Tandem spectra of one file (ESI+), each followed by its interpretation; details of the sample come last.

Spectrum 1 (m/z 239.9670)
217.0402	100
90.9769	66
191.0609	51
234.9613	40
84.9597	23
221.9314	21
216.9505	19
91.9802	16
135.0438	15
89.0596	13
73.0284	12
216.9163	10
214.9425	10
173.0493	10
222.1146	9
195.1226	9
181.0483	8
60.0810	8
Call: Likely inorganic or metal-containing ion. A better scan would help confirm this. Retention time: 0.7 min.

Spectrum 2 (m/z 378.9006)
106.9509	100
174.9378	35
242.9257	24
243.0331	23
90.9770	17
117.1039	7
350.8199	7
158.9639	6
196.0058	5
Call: Likely inorganic or metal-containing ion. Retention time: 0.8 min.

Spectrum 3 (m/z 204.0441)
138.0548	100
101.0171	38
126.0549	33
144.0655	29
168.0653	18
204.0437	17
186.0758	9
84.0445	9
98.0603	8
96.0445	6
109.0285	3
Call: Fragments with one fitting formula: 144.0655 C6H10NO3+, 84.0445 C4H6NO+. Retention time: 0.9 min.

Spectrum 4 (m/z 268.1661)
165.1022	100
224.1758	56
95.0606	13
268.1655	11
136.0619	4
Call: Losses from the precursor: CO2 to 224.1758. Best ion formula, uncertain: C13H22N3O3+. This ion alone may not settle the call. Retention time: 0.9 min.

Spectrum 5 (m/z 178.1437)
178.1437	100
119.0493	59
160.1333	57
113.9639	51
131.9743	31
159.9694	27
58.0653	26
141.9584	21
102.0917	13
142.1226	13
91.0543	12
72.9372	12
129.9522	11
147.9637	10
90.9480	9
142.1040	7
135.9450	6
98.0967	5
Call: Losses from the precursor: H2O to 160.1333, 2 H2O to 142.1226. Best ion formula, uncertain: C8H20NO3+. Retention time: 1.0 min.

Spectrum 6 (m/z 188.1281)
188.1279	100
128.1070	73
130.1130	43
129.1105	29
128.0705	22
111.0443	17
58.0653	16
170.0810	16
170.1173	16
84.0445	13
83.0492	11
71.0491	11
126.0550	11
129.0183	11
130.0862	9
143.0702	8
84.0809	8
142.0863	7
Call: Losses from the precursor: H2O to 170.1173, C2H7N to 143.0702, C2H6O to 142.0863, C2H4O2 to 128.1070. Best ion formula, uncertain: C9H18NO3+. Retention time: 1.1 min.

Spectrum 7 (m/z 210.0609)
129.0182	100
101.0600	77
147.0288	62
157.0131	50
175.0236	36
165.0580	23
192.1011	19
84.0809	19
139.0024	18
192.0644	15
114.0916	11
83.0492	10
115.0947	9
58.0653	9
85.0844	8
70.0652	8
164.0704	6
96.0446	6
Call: Losses from the precursor: H2O + NH3 to 175.0236. Likely Citric acid, O=C(O)CC(O)(CC(=O)O)C(=O)O (C6H8O7, [M+NH4]+). Retention time: 1.3 min.
Ranked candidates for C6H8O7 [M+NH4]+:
- Citric acid, O=C(O)CC(O)(CC(=O)O)C(=O)O (0.77)
- something else (0.23)

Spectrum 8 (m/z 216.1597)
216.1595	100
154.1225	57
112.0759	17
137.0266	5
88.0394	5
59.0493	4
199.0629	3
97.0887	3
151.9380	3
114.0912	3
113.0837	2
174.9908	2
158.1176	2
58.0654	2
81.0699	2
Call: C11H22NO3+; most likely C11H21NO3 as [M+H]+. No structure assigned. Retention time: 1.4 min.

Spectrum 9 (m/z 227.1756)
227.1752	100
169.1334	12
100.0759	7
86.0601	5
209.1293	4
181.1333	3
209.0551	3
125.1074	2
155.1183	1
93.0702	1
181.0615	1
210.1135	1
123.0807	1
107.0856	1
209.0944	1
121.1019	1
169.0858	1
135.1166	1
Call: Losses from the precursor: C2H6O to 181.1333. Best ion formula, uncertain: C12H23N2O2+. Retention time: 1.4 min.

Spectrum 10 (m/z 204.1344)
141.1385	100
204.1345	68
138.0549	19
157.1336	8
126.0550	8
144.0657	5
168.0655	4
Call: Fragments with one fitting formula: 144.0657 C6H10NO3+, 141.1385 C8H17N2+. Ranked ion formulas (unconfirmed): C8H18N3O3+, score 0.53. Retention time: 1.8 min.

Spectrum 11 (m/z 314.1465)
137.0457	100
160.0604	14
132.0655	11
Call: Best ion formula, uncertain: C12H20N5O5+. Retention time: 2.1 min.

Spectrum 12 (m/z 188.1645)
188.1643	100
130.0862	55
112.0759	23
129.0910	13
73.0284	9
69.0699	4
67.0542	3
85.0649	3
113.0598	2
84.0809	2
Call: Losses from the precursor: C3H9N to 129.0910. C10H22NO2+; most likely C10H22NO2 as [M]+. No structure assigned. Retention time: 2.1 min.

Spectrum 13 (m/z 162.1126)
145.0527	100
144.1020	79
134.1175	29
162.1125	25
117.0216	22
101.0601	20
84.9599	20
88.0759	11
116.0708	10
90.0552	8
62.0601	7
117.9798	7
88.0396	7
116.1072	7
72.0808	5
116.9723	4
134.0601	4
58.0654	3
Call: Losses from the precursor: H2O to 144.1020, CO to 134.1175, C2H6O to 116.0708. The ion is C7H16NO3+. Retention time: 2.1 min.

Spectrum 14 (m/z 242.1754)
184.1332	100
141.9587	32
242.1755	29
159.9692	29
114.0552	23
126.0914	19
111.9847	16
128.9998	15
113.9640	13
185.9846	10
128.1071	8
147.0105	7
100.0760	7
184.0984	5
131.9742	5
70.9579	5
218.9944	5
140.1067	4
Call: C13H24NO3+; most likely C13H23NO3 as [M+H]+. No structure assigned. Retention time: 2.1 min.

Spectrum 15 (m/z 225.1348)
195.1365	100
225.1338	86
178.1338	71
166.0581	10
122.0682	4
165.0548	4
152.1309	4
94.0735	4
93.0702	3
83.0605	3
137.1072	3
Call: Ranked ion formulas (unconfirmed): C10H17N4O2+, score 0.39. Retention time: 2.2 min.

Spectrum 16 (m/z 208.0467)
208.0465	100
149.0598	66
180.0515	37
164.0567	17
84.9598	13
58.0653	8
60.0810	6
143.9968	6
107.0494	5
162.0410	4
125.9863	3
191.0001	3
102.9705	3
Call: Losses from the precursor: CO to 180.0515, CO2 to 164.0567. The ion is C7H6N5O3+. Retention time: 2.2 min.

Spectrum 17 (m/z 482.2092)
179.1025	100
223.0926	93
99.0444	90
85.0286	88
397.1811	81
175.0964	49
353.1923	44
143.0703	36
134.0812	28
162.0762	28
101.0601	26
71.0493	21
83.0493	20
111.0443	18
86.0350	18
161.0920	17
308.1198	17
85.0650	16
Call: Fragments with one fitting formula: 161.0920 C6H13N2O3+, 134.0812 C5H12NO3+, 85.0286 C4H5O2+. Retention time: 2.2 min.

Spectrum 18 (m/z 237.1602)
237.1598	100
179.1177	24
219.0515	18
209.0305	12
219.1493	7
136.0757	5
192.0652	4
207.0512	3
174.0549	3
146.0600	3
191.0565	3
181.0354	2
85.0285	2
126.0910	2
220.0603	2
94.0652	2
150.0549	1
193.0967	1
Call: Losses from the precursor: H2O to 219.1493. Fragments with one fitting formula: 94.0652 C6H8N+, 85.0285 C4H5O2+. Retention time: 2.4 min.

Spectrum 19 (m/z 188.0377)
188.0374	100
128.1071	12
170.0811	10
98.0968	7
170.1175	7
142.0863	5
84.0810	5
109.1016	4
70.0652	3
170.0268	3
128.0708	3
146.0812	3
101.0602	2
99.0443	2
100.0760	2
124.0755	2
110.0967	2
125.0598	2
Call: Losses from the precursor: H2O to 170.0268. Fragments with one fitting formula: 101.0602 C5H9O2+, 84.0810 C5H10N+, 70.0652 C4H8N+. Often a marker: 84.0810 (lysine or pipecolate immonium), 70.0652 (proline immonium); isomers are possible. Retention time: 2.5 min.

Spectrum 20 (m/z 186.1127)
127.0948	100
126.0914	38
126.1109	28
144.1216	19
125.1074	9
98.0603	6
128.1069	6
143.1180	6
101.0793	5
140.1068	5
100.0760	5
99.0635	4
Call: Losses from the precursor: C2H4O2 to 126.0914. C9H16NO3+; most likely C9H15NO3 as [M+H]+. No structure assigned. Much of the strong signal is not assigned to this ion. Retention time: 2.6 min.

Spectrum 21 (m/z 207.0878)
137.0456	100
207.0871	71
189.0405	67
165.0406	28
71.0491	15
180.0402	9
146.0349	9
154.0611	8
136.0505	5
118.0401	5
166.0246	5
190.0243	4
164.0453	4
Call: Losses from the precursor: C3H6 to 165.0406. C9H11N4O2+; most likely C9H10N4O2 as [M+H]+. No structure assigned. Retention time: 2.6 min.

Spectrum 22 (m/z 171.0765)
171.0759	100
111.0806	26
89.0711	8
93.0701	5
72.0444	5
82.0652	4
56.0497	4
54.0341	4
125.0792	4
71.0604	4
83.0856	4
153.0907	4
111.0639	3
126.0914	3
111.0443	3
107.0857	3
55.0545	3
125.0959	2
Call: C7H11N2O3+; most likely C7H10N2O3 as [M+H]+. No structure assigned. Retention time: 2.7 min.

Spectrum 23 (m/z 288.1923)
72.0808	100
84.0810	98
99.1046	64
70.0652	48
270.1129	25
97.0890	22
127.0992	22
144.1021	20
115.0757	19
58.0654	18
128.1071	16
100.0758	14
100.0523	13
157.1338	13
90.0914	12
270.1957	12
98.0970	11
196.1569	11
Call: Fragments with one fitting formula: 90.0914 C4H12NO+, 84.0810 C5H10N+, 72.0808 C4H10N+, 70.0652 C4H8N+, 58.0654 C3H8N+. Often a marker: 84.0810 (lysine or pipecolate immonium), 70.0652 (proline immonium); isomers are possible. Ranked ion formulas (unconfirmed): C13H26N3O4+, score 0.20. Retention time: 2.7 min.

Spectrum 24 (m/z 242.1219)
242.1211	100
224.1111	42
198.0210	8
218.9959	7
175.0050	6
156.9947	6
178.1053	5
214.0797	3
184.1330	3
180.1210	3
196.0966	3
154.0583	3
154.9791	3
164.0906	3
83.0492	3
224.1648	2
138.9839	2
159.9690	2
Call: Losses from the precursor: H2O to 224.1111, CH2O2 + H2O to 178.1053. Retention time: 2.8 min.

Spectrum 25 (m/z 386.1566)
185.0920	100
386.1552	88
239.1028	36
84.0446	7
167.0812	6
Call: Best ion formula, uncertain: C16H24N3O8+. Retention time: 2.9 min.

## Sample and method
Species named by the depositors: Cyanobacteria
Mass spectrometer: Q Exactive
Study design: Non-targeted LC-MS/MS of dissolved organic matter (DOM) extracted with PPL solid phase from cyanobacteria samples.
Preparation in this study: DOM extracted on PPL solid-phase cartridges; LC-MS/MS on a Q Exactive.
Extract: PPL solid phase extraction
Material: dissolved organic matter PPL extract
Data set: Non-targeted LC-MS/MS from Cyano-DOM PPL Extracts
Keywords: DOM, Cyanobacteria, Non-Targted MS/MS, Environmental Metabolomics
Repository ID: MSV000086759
